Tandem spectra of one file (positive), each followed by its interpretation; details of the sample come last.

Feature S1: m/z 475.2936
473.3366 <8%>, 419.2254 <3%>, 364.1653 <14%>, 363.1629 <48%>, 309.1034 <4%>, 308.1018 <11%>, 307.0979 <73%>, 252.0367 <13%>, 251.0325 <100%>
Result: Ion formula probably C26H35N8O+. This ion alone may not settle the call. Some main peaks are unassigned, so the spectrum may be mixed. It comes off at 335 s.

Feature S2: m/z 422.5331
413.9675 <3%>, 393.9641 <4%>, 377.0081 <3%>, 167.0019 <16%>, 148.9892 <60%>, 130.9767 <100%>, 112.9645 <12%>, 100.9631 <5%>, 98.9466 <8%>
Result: Reads as inorganic or metal-containing ion. (p = 0.80). It comes off at 223 s.

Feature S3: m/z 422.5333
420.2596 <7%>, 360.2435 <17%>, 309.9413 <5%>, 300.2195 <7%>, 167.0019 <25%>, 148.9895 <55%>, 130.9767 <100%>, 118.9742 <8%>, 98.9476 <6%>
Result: Reads as inorganic or metal-containing ion. (p = 0.80). It comes off at 301 s.

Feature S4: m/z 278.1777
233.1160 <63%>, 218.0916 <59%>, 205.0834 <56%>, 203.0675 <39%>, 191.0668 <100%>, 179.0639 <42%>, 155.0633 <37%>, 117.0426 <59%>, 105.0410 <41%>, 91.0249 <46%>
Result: Not annotated. It comes off at 271 s.

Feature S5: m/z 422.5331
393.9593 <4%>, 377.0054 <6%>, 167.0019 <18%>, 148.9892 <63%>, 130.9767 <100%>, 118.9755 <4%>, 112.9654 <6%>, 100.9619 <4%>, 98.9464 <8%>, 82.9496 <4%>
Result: Reads as inorganic or metal-containing ion. (p = 0.80). It comes off at 256 s.

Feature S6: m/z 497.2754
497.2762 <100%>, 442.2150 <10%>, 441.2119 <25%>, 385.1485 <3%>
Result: Ion formula probably C26H34N8NaO+. A better scan would help confirm this. (p = 0.78). It comes off at 337 s.
Peak formulas, by exact mass: 497.2762 = C26H34N8NaO+ precursor; 441.2119 = C22H26N8NaO+ (C4H8 lost); 385.1485 = C18H18N8NaO+

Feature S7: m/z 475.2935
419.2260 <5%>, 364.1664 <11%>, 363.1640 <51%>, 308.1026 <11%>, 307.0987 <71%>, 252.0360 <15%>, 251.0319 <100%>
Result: Ion formula probably C26H35N8O+. This ion alone may not settle the call. Some main peaks are unassigned, so the spectrum may be mixed. It comes off at 336 s.

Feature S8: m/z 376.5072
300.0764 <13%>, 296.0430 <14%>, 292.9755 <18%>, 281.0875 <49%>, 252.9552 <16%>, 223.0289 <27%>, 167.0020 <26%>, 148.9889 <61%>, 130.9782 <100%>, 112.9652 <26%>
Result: Reads as inorganic or metal-containing ion. (p = 0.80). It comes off at 220 s.

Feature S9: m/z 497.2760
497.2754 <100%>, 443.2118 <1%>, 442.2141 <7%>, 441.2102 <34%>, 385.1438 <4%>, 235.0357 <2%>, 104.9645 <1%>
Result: Ion formula probably C26H34N8NaO+. A better scan would help confirm this. It comes off at 338 s.

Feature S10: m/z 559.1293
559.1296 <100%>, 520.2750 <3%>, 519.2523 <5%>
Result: Ion formula probably C26H25ClN6NaO3S+. A better scan would help confirm this. It comes off at 368 s.

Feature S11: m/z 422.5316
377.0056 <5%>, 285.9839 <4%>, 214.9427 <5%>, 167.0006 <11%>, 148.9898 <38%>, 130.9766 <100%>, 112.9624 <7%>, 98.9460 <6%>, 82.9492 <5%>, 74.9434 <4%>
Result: Reads as inorganic or metal-containing ion. (p = 0.80). It comes off at 297 s.

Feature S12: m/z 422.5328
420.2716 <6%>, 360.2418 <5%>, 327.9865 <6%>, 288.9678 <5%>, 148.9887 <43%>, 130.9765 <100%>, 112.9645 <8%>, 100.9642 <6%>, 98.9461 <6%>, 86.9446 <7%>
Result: Reads as inorganic or metal-containing ion. (p = 0.80). It comes off at 298 s.

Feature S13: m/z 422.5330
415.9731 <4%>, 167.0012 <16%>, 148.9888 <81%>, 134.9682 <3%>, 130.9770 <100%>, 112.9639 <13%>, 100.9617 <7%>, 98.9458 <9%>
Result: Reads as inorganic or metal-containing ion. (p = 0.80). It comes off at 260 s.

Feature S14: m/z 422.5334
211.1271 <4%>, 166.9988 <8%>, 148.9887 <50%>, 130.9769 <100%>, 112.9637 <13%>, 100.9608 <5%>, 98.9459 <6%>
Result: Reads as inorganic or metal-containing ion. (p = 0.80). It comes off at 295 s.

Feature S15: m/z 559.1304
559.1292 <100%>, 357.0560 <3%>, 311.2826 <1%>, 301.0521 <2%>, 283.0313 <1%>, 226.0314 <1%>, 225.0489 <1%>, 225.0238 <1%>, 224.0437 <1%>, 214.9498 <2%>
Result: Ion formula probably C26H25ClN6NaO3S+. A better scan would help confirm this. (p = 0.69). It comes off at 369 s.
Peak formulas, by exact mass: 559.1292 = C26H25ClN6NaO3S+ precursor; 226.0314 = C13H8NOS+; 224.0437 = C10H7N3NaO2+
Candidates for C26H25ClN6O3S [M+Na]+, with the chance of each: N#CCCN(C1CCCC1)S(=O)(=O)c1ccc(Nc2ncc3c(n2)-c2ccc(Cl)cc2NC(=O)C3)cc1: 8%; [C-]#[N+]CCN(C1CCCC1)S(=O)(=O)c1ccc(Nc2ncc3c(n2)-c2ccc(Cl)cc2NC(=O)C3)cc1: 3%; none of these: 89%

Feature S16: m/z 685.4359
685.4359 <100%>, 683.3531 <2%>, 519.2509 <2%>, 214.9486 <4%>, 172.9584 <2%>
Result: Ion formula probably C42H63NaO4P+. A better scan would help confirm this. It comes off at 389 s.

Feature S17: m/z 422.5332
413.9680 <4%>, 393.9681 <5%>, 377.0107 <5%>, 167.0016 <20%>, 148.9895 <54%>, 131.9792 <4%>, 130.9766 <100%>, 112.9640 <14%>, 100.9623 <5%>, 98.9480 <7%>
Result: Reads as inorganic or metal-containing ion. (p = 0.80). It comes off at 220 s.

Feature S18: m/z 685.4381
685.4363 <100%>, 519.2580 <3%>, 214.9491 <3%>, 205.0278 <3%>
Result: The ion is C42H63NaO4P+. This ion alone may not settle the call. It comes off at 386 s.

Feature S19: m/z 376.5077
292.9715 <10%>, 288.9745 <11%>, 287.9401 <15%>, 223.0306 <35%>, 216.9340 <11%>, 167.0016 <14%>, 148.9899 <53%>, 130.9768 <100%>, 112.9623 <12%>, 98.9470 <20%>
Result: Reads as inorganic or metal-containing ion. (p = 0.80). It comes off at 223 s.

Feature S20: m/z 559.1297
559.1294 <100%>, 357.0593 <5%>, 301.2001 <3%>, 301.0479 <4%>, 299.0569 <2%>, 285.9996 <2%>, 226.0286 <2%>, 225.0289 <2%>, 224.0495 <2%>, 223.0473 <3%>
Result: Ion formula probably C26H25ClN6NaO3S+. A better scan would help confirm this. (p = 0.69). It comes off at 371 s.
Candidates for C26H25ClN6O3S [M+Na]+, with the chance of each: N#CCCN(C1CCCC1)S(=O)(=O)c1ccc(Nc2ncc3c(n2)-c2ccc(Cl)cc2NC(=O)C3)cc1: 8%; [C-]#[N+]CCN(C1CCCC1)S(=O)(=O)c1ccc(Nc2ncc3c(n2)-c2ccc(Cl)cc2NC(=O)C3)cc1: 3%; none of these: 89%

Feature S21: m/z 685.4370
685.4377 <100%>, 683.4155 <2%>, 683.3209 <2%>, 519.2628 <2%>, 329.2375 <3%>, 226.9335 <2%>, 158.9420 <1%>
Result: Ion formula probably C42H63NaO4P+. A better scan would help confirm this. It comes off at 396 s.

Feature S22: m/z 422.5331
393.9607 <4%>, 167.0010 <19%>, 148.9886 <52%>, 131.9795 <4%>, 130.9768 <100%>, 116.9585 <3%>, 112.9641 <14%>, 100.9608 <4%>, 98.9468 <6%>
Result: Reads as inorganic or metal-containing ion. (p = 0.80). It comes off at 222 s.

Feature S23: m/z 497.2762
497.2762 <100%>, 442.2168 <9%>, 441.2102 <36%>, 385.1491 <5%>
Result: Ion formula probably C26H34N8NaO+. A better scan would help confirm this. It comes off at 335 s.

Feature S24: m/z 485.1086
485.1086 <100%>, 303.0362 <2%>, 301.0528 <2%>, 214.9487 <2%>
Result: Reads as siloxane background ion. A better scan would help confirm this. (p = 0.93). It comes off at 346 s.

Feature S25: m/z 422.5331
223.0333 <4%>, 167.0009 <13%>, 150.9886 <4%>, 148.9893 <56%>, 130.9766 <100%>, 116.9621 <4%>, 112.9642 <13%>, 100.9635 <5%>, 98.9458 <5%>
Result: Reads as inorganic or metal-containing ion. (p = 0.80). It comes off at 257 s.

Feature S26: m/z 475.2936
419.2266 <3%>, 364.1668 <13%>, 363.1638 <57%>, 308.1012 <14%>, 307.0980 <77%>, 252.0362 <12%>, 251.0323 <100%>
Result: Ion formula probably C26H35N8O+. This ion alone may not settle the call. Some main peaks are unassigned, so the spectrum may be mixed. It comes off at 338 s.

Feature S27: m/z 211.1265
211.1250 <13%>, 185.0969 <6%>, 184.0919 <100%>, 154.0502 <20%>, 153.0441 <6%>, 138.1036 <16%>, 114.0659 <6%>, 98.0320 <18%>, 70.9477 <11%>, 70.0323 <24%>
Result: Unassigned. It comes off at 251 s.

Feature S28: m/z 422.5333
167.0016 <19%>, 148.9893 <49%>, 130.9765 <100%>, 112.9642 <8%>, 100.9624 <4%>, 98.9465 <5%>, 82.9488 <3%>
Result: Reads as inorganic or metal-containing ion. (p = 0.80). It comes off at 218 s.

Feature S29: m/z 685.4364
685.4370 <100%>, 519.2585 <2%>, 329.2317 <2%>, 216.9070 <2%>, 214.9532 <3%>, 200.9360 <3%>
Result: Ion formula probably C42H63NaO4P+. A better scan would help confirm this. It comes off at 393 s.

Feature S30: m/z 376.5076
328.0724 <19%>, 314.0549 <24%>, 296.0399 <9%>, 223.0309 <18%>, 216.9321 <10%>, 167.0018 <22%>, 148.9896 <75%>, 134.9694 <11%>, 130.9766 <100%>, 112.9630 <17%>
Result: Reads as inorganic or metal-containing ion. (p = 0.80). It comes off at 217 s.

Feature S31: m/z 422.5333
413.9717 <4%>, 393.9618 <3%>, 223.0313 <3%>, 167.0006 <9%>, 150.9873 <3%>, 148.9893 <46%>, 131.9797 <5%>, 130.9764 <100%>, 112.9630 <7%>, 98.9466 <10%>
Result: Reads as inorganic or metal-containing ion. (p = 0.80). It comes off at 254 s.

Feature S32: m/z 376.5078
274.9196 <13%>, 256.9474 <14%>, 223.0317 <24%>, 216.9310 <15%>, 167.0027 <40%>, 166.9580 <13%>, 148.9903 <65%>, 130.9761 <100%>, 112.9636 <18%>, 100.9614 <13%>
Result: Reads as inorganic or metal-containing ion. A better scan would help confirm this. (p = 0.78). It comes off at 221 s.

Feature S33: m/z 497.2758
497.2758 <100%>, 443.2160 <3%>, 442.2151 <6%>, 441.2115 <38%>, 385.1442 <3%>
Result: Ion formula probably C26H34N8NaO+. A better scan would help confirm this. (p = 0.78). It comes off at 340 s.
Peak formulas, by exact mass: 497.2758 = C26H34N8NaO+ precursor; 441.2115 = C22H26N8NaO+ (C4H8 lost)

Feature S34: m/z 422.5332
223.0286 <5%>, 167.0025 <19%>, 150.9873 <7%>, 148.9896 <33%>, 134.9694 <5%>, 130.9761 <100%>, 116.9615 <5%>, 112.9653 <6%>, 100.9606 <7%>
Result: Reads as inorganic or metal-containing ion. (p = 0.80). It comes off at 292 s.

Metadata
Mass spectrometer: impact HD
Study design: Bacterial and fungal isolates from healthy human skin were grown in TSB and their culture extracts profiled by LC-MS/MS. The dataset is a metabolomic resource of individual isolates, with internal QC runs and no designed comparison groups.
Sample metadata: run type: pooled QC
Data set: Human Skin Microbiome Isolates
Repository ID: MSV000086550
